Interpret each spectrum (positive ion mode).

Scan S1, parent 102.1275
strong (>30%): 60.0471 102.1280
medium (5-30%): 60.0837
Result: Best ion formula, uncertain: C6H16N+. Eluted at 0.1 min.

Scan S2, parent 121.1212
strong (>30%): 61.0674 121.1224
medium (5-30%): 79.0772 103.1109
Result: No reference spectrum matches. Formula: undetermined. Precursor loses H2O to 103.1109. Fragments with one fitting formula: 103.1109 C6H15O+. Eluted at 0.1 min.

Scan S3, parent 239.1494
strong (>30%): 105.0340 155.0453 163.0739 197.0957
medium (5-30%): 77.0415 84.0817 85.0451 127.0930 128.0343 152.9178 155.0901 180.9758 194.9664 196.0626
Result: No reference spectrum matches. Formula: undetermined. Fragments with one fitting formula: 84.0817 C5H10N+. Eluted at 0.1 min.

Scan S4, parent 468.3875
strong (>30%): 283.1755 [C12H27O7+ (loss of C12H27N)] 468.3881 [precursor]
medium (5-30%): 133.0861 177.1113 451.3648 [C24H51O7+ (loss of NH3)]
weak (<5%): 89.0602 195.1225 [C8H19O5+] 348.0157
Result: [M+NH4]+ of C24H50O7; a weak lead is Hexaethylene glycol monododecyl ether, CCCCCCCCCCCCOCCOCCOCCOCCOCCOCCO or something close to it. Eluted at 0.2 min.
Candidates for C24H50O7 [M+NH4]+, with the chance of each: Hexaethylene glycol monododecyl ether, CCCCCCCCCCCCOCCOCCOCCOCCOCCOCCO (0.27); CCCCCCCCCCC(C)OCCOCCOCCOCCOCCOCCO (in silico) (0.04); CCCCCCCC(CCCC)OCCOCCOCCOCCOCCOCCO (0.03); not listed (0.66)

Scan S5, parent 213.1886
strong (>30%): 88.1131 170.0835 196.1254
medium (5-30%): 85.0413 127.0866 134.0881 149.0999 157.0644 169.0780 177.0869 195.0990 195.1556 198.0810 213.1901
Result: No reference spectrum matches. Formula: undetermined. Eluted at 0.3 min.

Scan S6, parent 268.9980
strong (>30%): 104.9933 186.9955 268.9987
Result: Likely salt cluster ion: C6H9O6Na4+. Eluted at 0.4 min.

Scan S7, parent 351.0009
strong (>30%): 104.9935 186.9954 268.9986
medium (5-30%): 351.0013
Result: Likely salt cluster ion: C8H12O8Na5+. Eluted at 0.4 min.

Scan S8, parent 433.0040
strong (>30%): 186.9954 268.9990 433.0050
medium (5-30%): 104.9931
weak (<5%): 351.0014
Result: Likely salt cluster ion: C10H15O10Na6+. Eluted at 0.4 min.

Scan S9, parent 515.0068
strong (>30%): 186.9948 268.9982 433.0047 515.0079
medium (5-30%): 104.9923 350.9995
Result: Likely salt cluster ion: C12H18O12Na7+. Eluted at 0.4 min.

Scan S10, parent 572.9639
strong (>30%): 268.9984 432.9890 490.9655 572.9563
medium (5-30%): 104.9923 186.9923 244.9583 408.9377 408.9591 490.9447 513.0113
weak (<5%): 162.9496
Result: Likely salt cluster ion: C12H18O12ClNa8+. Eluted at 0.4 min.

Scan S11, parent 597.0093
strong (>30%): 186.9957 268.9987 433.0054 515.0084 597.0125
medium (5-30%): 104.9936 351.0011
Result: Likely salt cluster ion: C14H21O14Na8+. Eluted at 0.4 min.

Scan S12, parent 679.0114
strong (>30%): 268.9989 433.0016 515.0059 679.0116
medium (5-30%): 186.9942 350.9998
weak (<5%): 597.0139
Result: Likely salt cluster ion: C16H24O16Na9+. Eluted at 0.4 min.

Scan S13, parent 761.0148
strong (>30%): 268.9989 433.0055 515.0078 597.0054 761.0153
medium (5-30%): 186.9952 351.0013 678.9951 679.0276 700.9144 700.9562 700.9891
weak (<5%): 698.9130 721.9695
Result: Likely salt cluster ion: C18H27O18Na10+. Eluted at 0.4 min.

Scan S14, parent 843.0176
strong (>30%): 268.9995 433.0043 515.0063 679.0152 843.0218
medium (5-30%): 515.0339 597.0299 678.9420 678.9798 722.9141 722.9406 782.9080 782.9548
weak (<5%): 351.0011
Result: Likely salt cluster ion: C20H30O20Na11+. Eluted at 0.4 min.

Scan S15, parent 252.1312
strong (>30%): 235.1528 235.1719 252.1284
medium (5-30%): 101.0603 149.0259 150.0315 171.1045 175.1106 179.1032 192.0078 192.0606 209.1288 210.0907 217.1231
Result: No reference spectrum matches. Formula: undetermined. Eluted at 0.4 min.

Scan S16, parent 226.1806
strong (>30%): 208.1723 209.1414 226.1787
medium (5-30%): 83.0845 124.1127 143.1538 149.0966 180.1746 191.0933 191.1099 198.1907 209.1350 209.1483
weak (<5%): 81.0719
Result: Best ion formula, uncertain: C13H24NO2+. This scan alone may not settle the call. Eluted at 0.4 min.

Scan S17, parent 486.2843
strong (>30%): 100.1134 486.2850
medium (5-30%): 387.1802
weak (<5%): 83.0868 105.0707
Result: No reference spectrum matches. Tentative formulas, best first: C28H40NO6+ (88% of fragment height). Fragments with one fitting formula: 100.1134 C6H14N+, 83.0868 C6H11+. Eluted at 0.5 min.

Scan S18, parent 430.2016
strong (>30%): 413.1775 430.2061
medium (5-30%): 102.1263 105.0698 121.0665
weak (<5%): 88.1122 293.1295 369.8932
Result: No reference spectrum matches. Tentative formulas, best first: C27H28NO4+ (70% of fragment height); C19H32N3O6S+ (73% of fragment height); C21H34Cl2N3O2+ (77% of fragment height). Under C27H28NO4+: main product ions: 413.1775 C27H25O4+, 293.1295 C23H17+, 121.0665 C8H9O+, 105.0698 C8H9+. Precursor loses NH3 to 413.1775. Eluted at 0.5 min.

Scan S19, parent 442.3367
strong (>30%): 425.3123 [C21H45O8+ (loss of NH3)] 442.3368 [precursor]
medium (5-30%): 59.0530 117.0916 [C6H13O2+] 175.1345 [C9H19O3+] 233.1747 [C12H25O4+] 291.2170
weak (<5%): 251.1843 [C12H27O5+ (loss of C9H21NO3)]
Result: Likely PPG (7), CC(O)COC(C)COC(C)COC(C)COC(C)COC(C)COC(C)CO or a close isomer (C21H44O8, [M+NH4]+). Eluted at 0.5 min.
Candidates for C21H44O8 [M+NH4]+, with the chance of each: PPG (7), CC(O)COC(C)COC(C)COC(C)COC(C)COC(C)COC(C)CO (0.41); CC(O)COCC(C)OCC(C)OCC(C)OCC(C)OCC(C)OCC(C)O (0.07); OCCCOCCCOCCCOCCCOCCCOCCCOCCCO (0.06); not listed (0.46)

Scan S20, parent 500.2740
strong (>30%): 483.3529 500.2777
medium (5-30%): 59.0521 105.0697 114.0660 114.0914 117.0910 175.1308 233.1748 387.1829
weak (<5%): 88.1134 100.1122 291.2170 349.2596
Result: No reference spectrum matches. Formula: undetermined. Fragments with one fitting formula: 100.1122 C6H14N+, 88.1134 C5H14N+. Eluted at 0.5 min.

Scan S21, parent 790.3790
strong (>30%): 387.1800 [C22H27O6+] 404.2060
medium (5-30%): 105.0704 [C8H9+] 267.1223 [C14H19O5+] 790.3760 [precursor]
Result: Best ion formula, uncertain: C44H56NO12+. Another ion of the same compound would help confirm this. Eluted at 0.5 min.

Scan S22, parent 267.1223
strong (>30%): 121.0643 [C8H9O+ (loss of C6H10O4)] 147.0631 267.1249 [precursor]
medium (5-30%): 57.0370 69.0347 [C4H5O+ (loss of C10H14O4)] 77.0398 [C6H5+ (loss of C8H14O5)] 91.0401 [C3H7O3+ (loss of C11H12O2)] 91.0529 [C7H7+ (loss of C7H12O5)] 98.9829 111.0395 128.9738 155.0534 207.0361 222.9321
Result: Best ion formula, uncertain: C14H19O5+. This scan alone may not settle the call. Eluted at 0.5 min.

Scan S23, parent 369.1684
strong (>30%): 105.0716 [C8H9+] 369.1700 [precursor]
medium (5-30%): 103.0610 142.0774 249.1077 309.0363
weak (<5%): 88.1141
Result: Best ion formula, uncertain: C22H25O5+. Another ion of the same compound would help confirm this. Eluted at 0.5 min.

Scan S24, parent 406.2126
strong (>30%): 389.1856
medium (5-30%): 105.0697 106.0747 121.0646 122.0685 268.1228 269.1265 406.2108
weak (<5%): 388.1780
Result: Best ion formula, uncertain: C22H30NO6+. What was isolated is the M+2 isotope of that ion. Eluted at 0.5 min.

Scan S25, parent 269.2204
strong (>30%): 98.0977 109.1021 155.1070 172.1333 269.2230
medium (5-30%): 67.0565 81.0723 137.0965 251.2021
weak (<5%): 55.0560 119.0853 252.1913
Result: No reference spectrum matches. Tentative formulas, best first: C15H29N2O2+ (68% of fragment height). Under C15H29N2O2+: assigned ions: 172.1333 C9H18NO2+, 155.1070 C9H15O2+, 137.0965 C9H13O+, 119.0853 C9H11+, 109.1021 C8H13+, 98.0977 C6H12N+, 55.0560 C4H7+. Eluted at 0.6 min.

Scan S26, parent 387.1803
strong (>30%): 105.0714 [C8H9+] 387.1813 [precursor]
medium (5-30%): 121.0656 [C8H9O+] 267.1214 [C14H19O5+ (loss of C8H8O)]
weak (<5%): 93.0714 [C7H9+]
Result: Tentatively Cc1ccc(C2OC3COC(c4ccc(C)cc4)OC3C(C(O)CO)O2)cc1 (C22H26O6, [M+H]+). Eluted at 0.6 min.
Candidates for C22H26O6 [M+H]+, with the chance of each: Cc1ccc(C2OC3COC(c4ccc(C)cc4)OC3C(C(O)CO)O2)cc1 (0.55); Cc1ccccc1C1(C)OC2COC(c3ccccc3)OC2C(C(O)CO)O1 (0.04); Cc1ccc(C2OCC(C3OC(c4ccc(C)cc4)OC3C(O)CO)O2)cc1 (0.04); Cc1cccc(C2OC3COC(c4cccc(C)c4)OC3C(C(O)CO)O2)c1 (0.03); not listed (0.34)

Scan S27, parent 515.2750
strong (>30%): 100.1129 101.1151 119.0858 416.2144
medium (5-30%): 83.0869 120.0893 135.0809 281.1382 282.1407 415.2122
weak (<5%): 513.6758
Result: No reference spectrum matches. Formula: undetermined. Fragments with one fitting formula: 100.1129 C6H14N+, 83.0869 C6H11+. Eluted at 0.7 min.

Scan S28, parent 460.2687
strong (>30%): 119.0856 [C9H11+] 415.2120 [C24H31O6+ (loss of C2H7N)] 460.2714 [precursor]
medium (5-30%): 135.0808 [C9H11O+] 281.1387 [C15H21O5+ (loss of C11H17NO)]
Result: Best ion formula, uncertain: C26H38NO6+. Eluted at 0.7 min.

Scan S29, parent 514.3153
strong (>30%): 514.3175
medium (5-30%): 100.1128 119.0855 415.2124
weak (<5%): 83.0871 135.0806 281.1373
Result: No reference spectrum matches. Tentative formulas, best first: C30H44NO6+ (100% of fragment height). Fragments with one fitting formula: 100.1128 C6H14N+, 83.0871 C6H11+. Eluted at 0.7 min.

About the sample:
Organism or sample type: Rattus norvegicus
Study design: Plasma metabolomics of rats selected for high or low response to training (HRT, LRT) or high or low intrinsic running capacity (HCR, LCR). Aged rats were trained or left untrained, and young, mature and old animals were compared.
Material: lipid standards
Method: RP LC-QTOF
Study: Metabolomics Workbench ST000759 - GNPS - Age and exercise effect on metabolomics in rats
